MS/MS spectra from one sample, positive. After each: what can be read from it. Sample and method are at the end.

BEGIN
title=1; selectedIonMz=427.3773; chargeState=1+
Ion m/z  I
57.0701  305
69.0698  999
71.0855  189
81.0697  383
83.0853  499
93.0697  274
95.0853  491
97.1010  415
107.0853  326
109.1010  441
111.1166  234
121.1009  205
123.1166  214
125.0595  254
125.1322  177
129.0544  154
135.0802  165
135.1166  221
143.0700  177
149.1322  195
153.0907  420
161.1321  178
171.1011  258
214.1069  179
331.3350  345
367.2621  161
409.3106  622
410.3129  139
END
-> C26H51O4+; most likely C26H50O4 as [M+H]+. No structure assigned. It comes off at 8.2 min.
Peaks:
331.3350 C24H43+ (loss of C2H8O4)
171.1011 C9H15O3+
161.1321 C12H17+
153.0907 C9H13O2+
149.1322 C11H17+
143.0700 C7H11O3+
135.1166 C10H15+
135.0802 C9H11O+
129.0544 C6H9O3+
125.1322 C9H17+
125.0595 C7H9O2+
123.1166 C9H15+
111.1166 C8H15+
109.1010 C8H13+
107.0853 C8H11+
97.1010 C7H13+
95.0853 C7H11+
93.0697 C7H9+
83.0853 C6H11+
81.0697 C6H9+
71.0855 C5H11+
69.0698 C5H9+
57.0701 C4H9+

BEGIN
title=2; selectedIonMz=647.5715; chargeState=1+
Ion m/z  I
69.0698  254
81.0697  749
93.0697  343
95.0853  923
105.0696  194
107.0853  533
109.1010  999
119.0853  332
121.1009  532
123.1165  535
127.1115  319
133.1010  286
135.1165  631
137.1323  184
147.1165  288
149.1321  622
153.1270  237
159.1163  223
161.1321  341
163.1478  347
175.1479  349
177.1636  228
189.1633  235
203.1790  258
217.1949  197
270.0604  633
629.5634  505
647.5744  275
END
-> Candidate ion formulas, none certain: C40H75N2O4+ (89% of fragment height). The first would be C40H74N2O4 as [M+H]+. Assuming C40H75N2O4+: assigned ions: 217.1949 C16H25+, 203.1790 C15H23+, 189.1633 C14H21+, 177.1636 C13H21+, 175.1479 C13H19+, 163.1478 C12H19+, 161.1321 C12H17+, 159.1163 C12H15+, 153.1270 C10H17O+, 149.1321 C11H17+, 147.1165 C11H15+, 137.1323 C10H17+, 135.1165 C10H15+, 133.1010 C10H13+, 127.1115 C8H15O+, 123.1165 C9H15+, 119.0853 C9H11+, 109.1010 C8H13+, 107.0853 C8H11+, 105.0696 C8H9+, 95.0853 C7H11+, 93.0697 C7H9+, 81.0697 C6H9+, 69.0698 C5H9+. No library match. It comes off at 8.3 min.

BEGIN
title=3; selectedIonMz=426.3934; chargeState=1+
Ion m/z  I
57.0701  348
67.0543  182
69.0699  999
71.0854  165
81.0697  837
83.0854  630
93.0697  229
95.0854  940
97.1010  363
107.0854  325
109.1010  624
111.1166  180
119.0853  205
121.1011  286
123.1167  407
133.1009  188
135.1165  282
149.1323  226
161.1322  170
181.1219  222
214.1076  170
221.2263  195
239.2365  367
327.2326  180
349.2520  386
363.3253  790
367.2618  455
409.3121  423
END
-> Tentative composition C26H52NO3+. It comes off at 8.3 min.
Peaks:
363.3253 C24H43O2+ (loss of C2H9NO)
239.2365 C16H31O+ (loss of C10H21NO2)
221.2263 C16H29+
181.1219 C11H17O2+
161.1322 C12H17+
149.1323 C11H17+
135.1165 C10H15+
133.1009 C10H13+
123.1167 C9H15+
119.0853 C9H11+
111.1166 C8H15+
109.1010 C8H13+
107.0854 C8H11+
97.1010 C7H13+
95.0854 C7H11+
93.0697 C7H9+
83.0854 C6H11+
81.0697 C6H9+
71.0854 C5H11+
69.0699 C5H9+
67.0543 C5H7+
57.0701 C4H9+

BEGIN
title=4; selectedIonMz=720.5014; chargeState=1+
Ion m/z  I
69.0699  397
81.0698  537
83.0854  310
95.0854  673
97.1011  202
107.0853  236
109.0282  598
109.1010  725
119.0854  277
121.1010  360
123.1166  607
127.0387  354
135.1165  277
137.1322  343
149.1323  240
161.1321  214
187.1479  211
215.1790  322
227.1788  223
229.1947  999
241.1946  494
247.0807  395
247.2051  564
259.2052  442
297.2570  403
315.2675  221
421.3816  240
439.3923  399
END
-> Low-mass fragments fit 161.1321 C12H17+, 149.1323 C11H17+, 137.1322 C10H17+, 135.1165 C10H15+, 127.0387 C6H7O3+, 123.1166 C9H15+, 119.0854 C9H11+, 109.1010 C8H13+, 109.0282 C6H5O2+, 107.0853 C8H11+, 97.1011 C7H13+, 95.0854 C7H11+, 83.0854 C6H11+, 81.0698 C6H9+, 69.0699 C5H9+. Candidate ion formulas, none certain: C41H70NO9+ (100% of fragment height). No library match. It comes off at 8.3 min.

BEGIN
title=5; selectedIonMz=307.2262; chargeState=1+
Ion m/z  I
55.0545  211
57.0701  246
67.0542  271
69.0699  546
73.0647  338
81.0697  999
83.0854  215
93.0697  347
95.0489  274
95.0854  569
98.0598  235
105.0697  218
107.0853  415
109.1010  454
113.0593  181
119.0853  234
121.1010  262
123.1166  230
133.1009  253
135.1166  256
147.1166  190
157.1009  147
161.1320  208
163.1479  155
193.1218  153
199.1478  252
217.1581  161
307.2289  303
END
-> Low-mass fragments fit 163.1479 C12H19+, 161.1320 C12H17+, 147.1166 C11H15+, 135.1166 C10H15+, 133.1009 C10H13+, 123.1166 C9H15+, 119.0853 C9H11+, 113.0593 C6H9O2+, 109.1010 C8H13+, 107.0853 C8H11+, 105.0697 C8H9+, 98.0598 C5H8NO+, 95.0854 C7H11+, 95.0489 C6H7O+, 93.0697 C7H9+, 83.0854 C6H11+, 81.0697 C6H9+, 73.0647 C4H9O+, 69.0699 C5H9+, 67.0542 C5H7+, 57.0701 C4H9+, 55.0545 C4H7+. Formula: undetermined. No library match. It comes off at 8.3 min.

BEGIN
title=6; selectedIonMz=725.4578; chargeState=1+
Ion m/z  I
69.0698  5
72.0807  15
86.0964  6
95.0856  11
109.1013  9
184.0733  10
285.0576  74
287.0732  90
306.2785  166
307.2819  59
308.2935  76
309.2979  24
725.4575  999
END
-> Low-mass fragments fit 109.1013 C8H13+, 95.0856 C7H11+, 72.0807 C4H10N+. Formula: undetermined. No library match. It comes off at 8.4 min.

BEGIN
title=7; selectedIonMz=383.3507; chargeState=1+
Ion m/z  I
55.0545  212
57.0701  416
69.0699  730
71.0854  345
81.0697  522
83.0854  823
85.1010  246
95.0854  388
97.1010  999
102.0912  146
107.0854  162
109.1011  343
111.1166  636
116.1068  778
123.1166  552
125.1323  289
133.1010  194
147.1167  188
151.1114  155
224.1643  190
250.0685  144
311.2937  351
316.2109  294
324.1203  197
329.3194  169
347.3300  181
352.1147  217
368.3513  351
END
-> Losses from the precursor: 2 H2O to 347.3300, 3 H2O to 329.3194. Low-mass fragments fit 151.1114 C10H15O+, 147.1167 C11H15+, 133.1010 C10H13+, 125.1323 C9H17+, 123.1166 C9H15+, 116.1068 C6H14NO+, 111.1166 C8H15+, 109.1011 C8H13+, 107.0854 C8H11+, 102.0912 C5H12NO+, 97.1010 C7H13+, 95.0854 C7H11+, 85.1010 C6H13+, 83.0854 C6H11+, 81.0697 C6H9+, 71.0854 C5H11+, 69.0699 C5H9+, 57.0701 C4H9+, 55.0545 C4H7+. Formula: undetermined. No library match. It comes off at 8.6 min.

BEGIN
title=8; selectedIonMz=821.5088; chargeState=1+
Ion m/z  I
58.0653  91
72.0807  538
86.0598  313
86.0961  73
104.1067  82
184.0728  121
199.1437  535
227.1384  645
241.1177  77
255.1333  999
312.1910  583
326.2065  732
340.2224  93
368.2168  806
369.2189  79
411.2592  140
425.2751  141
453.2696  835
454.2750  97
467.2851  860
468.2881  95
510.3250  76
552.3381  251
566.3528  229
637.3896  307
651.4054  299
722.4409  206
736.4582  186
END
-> Tentative composition C44H79KO9P+. Another ion of the same compound would help confirm this. It comes off at 8.9 min.

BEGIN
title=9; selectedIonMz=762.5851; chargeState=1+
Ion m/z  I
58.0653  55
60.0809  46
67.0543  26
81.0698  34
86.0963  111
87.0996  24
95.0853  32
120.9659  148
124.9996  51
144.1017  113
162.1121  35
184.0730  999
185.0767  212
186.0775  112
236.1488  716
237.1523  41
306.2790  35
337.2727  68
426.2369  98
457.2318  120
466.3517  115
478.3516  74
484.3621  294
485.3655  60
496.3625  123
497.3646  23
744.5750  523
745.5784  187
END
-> Losses from the precursor: H2O to 744.5750. Low-mass fragments fit 144.1017 C7H14NO2+, 86.0963 C5H12N+, 58.0653 C3H8N+. Formula: undetermined. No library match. It comes off at 9.1 min.

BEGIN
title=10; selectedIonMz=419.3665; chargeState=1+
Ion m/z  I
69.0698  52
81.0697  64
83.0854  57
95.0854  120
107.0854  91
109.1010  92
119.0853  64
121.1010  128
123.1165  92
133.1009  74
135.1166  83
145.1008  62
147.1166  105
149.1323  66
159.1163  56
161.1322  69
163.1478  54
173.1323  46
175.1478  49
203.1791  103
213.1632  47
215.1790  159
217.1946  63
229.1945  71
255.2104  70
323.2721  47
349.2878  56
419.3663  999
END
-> Tentative composition C31H47+. It comes off at 9.1 min.
Peaks:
419.3663 C31H47+ (precursor)
349.2878 C26H37+ (loss of C5H10)
323.2721 C24H35+ (loss of C7H12)
255.2104 C19H27+ (loss of C12H20)
229.1945 C17H25+ (loss of C14H22)
217.1946 C16H25+
215.1790 C16H23+
213.1632 C16H21+
203.1791 C15H23+
175.1478 C13H19+
173.1323 C13H17+
163.1478 C12H19+
161.1322 C12H17+
159.1163 C12H15+
149.1323 C11H17+
147.1166 C11H15+
145.1008 C11H13+
135.1166 C10H15+
133.1009 C10H13+
123.1165 C9H15+
119.0853 C9H11+
109.1010 C8H13+
107.0854 C8H11+
95.0854 C7H11+
83.0854 C6H11+
81.0697 C6H9+
69.0698 C5H9+

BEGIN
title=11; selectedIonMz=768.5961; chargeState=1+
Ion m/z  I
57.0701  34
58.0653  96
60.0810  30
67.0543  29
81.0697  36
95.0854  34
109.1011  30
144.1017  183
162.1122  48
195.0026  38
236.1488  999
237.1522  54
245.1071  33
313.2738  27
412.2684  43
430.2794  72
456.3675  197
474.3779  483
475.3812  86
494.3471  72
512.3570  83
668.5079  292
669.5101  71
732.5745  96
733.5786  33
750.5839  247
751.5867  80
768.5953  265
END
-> Low-mass fragments fit 144.1017 C7H14NO2+, 58.0653 C3H8N+. Formula: undetermined. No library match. It comes off at 9.2 min.

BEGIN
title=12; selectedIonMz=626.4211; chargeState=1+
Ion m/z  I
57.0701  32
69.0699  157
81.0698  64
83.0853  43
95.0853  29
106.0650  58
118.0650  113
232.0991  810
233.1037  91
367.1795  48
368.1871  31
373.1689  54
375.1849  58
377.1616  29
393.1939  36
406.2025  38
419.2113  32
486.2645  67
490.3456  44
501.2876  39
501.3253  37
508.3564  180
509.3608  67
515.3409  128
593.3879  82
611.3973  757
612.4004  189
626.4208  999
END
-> Low-mass fragments fit 118.0650 C8H8N+, 106.0650 C7H8N+, 83.0853 C6H11+, 81.0698 C6H9+, 69.0699 C5H9+. Formula: undetermined. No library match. It comes off at 9.4 min.

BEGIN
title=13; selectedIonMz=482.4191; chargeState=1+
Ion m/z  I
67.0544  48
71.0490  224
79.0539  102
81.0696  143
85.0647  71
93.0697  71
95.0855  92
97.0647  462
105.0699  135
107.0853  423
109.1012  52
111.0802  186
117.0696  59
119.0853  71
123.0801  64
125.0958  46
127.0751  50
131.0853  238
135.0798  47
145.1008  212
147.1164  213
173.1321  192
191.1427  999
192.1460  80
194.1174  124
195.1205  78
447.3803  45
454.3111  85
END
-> Candidate ion formulas, none certain: C29H56NO4+ (90% of fragment height). Assuming C29H56NO4+: peaks explained: 194.1174 C11H16NO2+, 191.1427 C13H19O+, 173.1321 C13H17+, 147.1164 C11H15+, 145.1008 C11H13+, 135.0798 C9H11O+, 131.0853 C10H11+, 127.0751 C7H11O2+, 125.0958 C8H13O+, 123.0801 C8H11O+, 119.0853 C9H11+, 117.0696 C9H9+, 111.0802 C7H11O+, 109.1012 C8H13+, 107.0853 C8H11+, 105.0699 C8H9+, 97.0647 C6H9O+, 95.0855 C7H11+, 93.0697 C7H9+, 85.0647 C5H9O+, 81.0696 C6H9+, 79.0539 C6H7+, 71.0490 C4H7O+, 67.0544 C5H7+. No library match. It comes off at 9.8 min.

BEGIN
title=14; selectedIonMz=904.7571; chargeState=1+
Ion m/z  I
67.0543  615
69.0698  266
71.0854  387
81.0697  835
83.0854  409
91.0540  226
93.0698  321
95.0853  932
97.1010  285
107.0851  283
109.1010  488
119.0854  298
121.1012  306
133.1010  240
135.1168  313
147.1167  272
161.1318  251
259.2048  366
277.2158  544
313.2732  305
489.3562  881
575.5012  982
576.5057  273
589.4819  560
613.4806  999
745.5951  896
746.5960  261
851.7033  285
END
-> Composition C55H102NO8+; not identified further. It comes off at 10.6 min.
Peaks:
745.5951 C46H81O7+ (loss of C9H21NO)
589.4819 C37H65O5+
575.5012 C37H67O4+
489.3562 C30H49O5+
313.2732 C19H37O3+
277.2158 C18H29O2+
259.2048 C18H27O+
161.1318 C12H17+
147.1167 C11H15+
135.1168 C10H15+
133.1010 C10H13+
119.0854 C9H11+
109.1010 C8H13+
107.0851 C8H11+
97.1010 C7H13+
95.0853 C7H11+
93.0698 C7H9+
91.0540 C7H7+
83.0854 C6H11+
81.0697 C6H9+
71.0854 C5H11+
69.0698 C5H9+
67.0543 C5H7+

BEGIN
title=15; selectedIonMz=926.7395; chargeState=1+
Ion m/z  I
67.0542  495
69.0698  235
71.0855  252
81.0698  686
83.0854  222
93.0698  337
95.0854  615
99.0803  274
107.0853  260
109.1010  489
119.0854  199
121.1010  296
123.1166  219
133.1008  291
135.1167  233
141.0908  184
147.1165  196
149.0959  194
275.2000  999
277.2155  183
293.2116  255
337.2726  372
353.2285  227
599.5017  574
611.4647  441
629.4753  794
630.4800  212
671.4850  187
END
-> Tentative composition C55H101NNaO8+. Another ion of the same compound would help confirm this. It comes off at 10.7 min.
Peaks:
671.4850 C39H68NaO7+
611.4647 C37H64NaO5+
353.2285 C18H34NaO5+
337.2726 C21H37O3+
293.2116 C18H29O3+
277.2155 C18H29O2+
275.2000 C18H27O2+
149.0959 C10H13O+
147.1165 C11H15+
141.0908 C8H13O2+
135.1167 C10H15+
133.1008 C10H13+
123.1166 C9H15+
119.0854 C9H11+
109.1010 C8H13+
107.0853 C8H11+
99.0803 C6H11O+
95.0854 C7H11+
93.0698 C7H9+
83.0854 C6H11+
81.0698 C6H9+
71.0855 C5H11+
69.0698 C5H9+
67.0542 C5H7+

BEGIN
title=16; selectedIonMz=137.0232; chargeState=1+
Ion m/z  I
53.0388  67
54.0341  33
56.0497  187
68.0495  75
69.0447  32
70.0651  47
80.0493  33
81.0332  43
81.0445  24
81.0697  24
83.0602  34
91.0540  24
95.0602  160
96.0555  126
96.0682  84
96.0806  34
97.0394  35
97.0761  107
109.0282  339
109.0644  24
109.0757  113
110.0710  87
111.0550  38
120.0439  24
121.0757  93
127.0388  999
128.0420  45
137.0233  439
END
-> Tentative composition C7H5O3+. It comes off at 10.7 min.

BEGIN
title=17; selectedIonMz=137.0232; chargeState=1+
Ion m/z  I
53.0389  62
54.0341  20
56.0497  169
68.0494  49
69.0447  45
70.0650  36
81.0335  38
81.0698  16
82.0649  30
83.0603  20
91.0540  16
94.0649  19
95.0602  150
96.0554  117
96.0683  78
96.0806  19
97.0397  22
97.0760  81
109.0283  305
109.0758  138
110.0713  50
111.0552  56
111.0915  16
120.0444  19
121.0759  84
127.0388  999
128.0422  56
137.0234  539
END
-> Tentative composition C7H5O3+. It comes off at 11.3 min.

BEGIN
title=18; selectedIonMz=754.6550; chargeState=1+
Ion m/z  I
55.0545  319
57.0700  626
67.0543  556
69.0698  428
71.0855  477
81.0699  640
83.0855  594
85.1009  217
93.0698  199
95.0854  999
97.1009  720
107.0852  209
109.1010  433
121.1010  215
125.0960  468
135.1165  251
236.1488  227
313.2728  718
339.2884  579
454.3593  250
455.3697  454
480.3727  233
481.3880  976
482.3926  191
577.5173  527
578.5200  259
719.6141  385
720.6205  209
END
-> Candidate ion formulas, none certain: C45H88NO7+ (84% of fragment height). Assuming C45H88NO7+: fragments: 577.5173 C37H69O4+, 481.3880 C29H53O5+, 339.2884 C21H39O3+, 313.2728 C19H37O3+, 236.1488 C10H22NO5+, 135.1165 C10H15+, 125.0960 C8H13O+, 109.1010 C8H13+, 107.0852 C8H11+, 97.1009 C7H13+, 95.0854 C7H11+, 93.0698 C7H9+, 85.1009 C6H13+, 83.0855 C6H11+, 81.0699 C6H9+, 71.0855 C5H11+, 69.0698 C5H9+, 67.0543 C5H7+, 57.0700 C4H9+, 55.0545 C4H7+. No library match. It comes off at 11.7 min.

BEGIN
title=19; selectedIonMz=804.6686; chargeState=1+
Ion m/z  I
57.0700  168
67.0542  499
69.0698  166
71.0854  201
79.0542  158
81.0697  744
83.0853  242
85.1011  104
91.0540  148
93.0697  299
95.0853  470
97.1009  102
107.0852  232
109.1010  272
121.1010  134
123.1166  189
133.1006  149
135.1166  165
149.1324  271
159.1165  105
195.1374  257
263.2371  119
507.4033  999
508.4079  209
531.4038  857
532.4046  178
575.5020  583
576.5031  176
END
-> Low-mass fragments fit 159.1165 C12H15+, 149.1324 C11H17+, 135.1166 C10H15+, 133.1006 C10H13+, 123.1166 C9H15+, 109.1010 C8H13+, 107.0852 C8H11+, 97.1009 C7H13+, 95.0853 C7H11+, 93.0697 C7H9+, 91.0540 C7H7+, 85.1011 C6H13+, 83.0853 C6H11+, 81.0697 C6H9+, 79.0542 C6H7+, 71.0854 C5H11+, 69.0698 C5H9+, 67.0542 C5H7+, 57.0700 C4H9+. Formula: undetermined. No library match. It comes off at 11.9 min.

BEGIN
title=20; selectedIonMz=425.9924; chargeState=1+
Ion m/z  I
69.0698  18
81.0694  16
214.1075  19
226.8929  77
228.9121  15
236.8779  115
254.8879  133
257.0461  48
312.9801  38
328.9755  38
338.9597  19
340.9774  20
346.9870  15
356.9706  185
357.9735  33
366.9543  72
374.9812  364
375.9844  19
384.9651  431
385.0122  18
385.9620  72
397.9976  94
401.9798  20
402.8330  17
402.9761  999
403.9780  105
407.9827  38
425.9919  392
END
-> Reads as inorganic or metal-containing ion. It comes off at 12.4 min.

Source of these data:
Organism: Alternaria
MS platform: Q Exactive
Sample: extract: ethyl acetate; method: C18 reverse phase, positive ESI, Q Exactive; material: fungal culture extract; time: 3 weeks
Data set: Chemical and Genetic Fungal Diversity
